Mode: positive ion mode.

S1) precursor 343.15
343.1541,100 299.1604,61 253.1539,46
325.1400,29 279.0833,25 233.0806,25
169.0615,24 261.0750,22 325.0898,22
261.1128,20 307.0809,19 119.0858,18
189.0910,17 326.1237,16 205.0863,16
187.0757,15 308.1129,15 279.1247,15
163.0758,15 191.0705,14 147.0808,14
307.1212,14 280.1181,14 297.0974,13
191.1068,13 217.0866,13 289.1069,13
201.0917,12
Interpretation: Small ions: 169.0615 C7H9N2O3+, 119.0858 C9H11+. Retention time: 2.7 min.

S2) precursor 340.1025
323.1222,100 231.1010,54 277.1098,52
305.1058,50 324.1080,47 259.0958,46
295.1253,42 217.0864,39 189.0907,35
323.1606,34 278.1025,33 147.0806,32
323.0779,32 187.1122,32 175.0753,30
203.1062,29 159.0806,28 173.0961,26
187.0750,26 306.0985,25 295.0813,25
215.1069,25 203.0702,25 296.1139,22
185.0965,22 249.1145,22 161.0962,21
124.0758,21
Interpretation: Small ions: 124.0758 C7H10NO+. Retention time: 2.7 min.

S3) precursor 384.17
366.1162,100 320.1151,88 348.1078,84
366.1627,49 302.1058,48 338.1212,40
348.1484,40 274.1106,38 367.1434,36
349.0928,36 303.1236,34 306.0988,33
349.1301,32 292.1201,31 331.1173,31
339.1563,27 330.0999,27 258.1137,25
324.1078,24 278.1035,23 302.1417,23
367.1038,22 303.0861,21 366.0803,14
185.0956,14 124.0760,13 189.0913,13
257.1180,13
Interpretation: Likely metal adduct ion. (p = 0.55). Retention time: 3.0 min.

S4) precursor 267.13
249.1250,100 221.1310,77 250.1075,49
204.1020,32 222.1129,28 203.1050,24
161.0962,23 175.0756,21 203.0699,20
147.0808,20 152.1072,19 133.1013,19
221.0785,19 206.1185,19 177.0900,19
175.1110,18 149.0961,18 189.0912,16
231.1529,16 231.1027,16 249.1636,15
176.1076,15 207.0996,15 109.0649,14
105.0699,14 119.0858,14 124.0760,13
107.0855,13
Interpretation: Small ions: 152.1072 C9H14NO+, 124.0760 C7H10NO+, 109.0649 C7H9O+, 107.0855 C8H11+. Retention time: 3.6 min.

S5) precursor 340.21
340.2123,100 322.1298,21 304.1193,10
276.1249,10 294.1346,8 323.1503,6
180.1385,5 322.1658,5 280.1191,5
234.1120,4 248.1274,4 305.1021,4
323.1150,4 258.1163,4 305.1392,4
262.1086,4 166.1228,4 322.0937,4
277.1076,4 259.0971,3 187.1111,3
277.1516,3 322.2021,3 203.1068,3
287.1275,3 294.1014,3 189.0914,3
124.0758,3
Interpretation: Small ions: 124.0758 C7H10NO+. Retention time: 3.8 min.

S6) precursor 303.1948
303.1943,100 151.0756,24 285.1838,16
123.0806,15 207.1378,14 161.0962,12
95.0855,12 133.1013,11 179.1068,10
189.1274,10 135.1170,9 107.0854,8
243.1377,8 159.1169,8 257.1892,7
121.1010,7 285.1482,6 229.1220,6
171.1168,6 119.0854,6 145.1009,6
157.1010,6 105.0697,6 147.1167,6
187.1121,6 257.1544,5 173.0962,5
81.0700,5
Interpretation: Small ions: 171.1168 C13H15+, 159.1169 C12H15+, 151.0756 C9H11O2+, 147.1167 C11H15+, 135.1170 C10H15+, 133.1013 C10H13+, 123.0806 C8H11O+, 121.1010 C9H13+, 119.0854 C9H11+, 107.0854 C8H11+, 105.0697 C8H9+, 95.0855 C7H11+, 81.0700 C6H9+. Retention time: 9.5 min.

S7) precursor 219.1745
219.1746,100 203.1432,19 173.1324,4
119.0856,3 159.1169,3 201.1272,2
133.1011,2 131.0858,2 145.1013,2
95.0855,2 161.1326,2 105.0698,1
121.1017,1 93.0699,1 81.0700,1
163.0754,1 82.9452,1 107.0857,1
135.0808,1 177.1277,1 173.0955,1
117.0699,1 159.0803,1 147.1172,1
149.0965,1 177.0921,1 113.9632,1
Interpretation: Small ions: 173.1324 C13H17+, 161.1326 C12H17+, 159.1169 C12H15+, 133.1011 C10H13+, 131.0858 C10H11+, 119.0856 C9H11+, 105.0698 C8H9+, 95.0855 C7H11+. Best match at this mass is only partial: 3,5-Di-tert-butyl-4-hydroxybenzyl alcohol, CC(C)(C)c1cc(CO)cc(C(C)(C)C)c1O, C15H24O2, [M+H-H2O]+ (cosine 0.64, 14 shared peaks). Retention time: 9.7 min.

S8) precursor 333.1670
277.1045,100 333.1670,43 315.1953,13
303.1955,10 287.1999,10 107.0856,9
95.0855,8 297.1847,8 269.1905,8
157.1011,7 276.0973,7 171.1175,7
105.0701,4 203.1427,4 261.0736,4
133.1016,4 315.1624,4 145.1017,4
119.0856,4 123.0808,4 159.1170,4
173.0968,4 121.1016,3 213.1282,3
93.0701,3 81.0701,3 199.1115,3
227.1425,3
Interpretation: Small ions: 171.1175 C13H15+, 107.0856 C8H11+, 95.0855 C7H11+. Retention time: 9.8 min.

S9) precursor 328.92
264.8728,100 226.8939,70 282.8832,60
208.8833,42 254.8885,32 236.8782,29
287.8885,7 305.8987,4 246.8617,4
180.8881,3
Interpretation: Likely inorganic or metal-containing ion. (p = 0.80). Retention time: 13.1 min.

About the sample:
Source given for the study: environmental samples
Mass spectrometer: Q Exactive
Run details: extract: PPL solid-phase extraction, methanol elution; method: C18 reverse phase, positive ESI, Q Exactive; material: seawater dissolved organic matter
Dataset: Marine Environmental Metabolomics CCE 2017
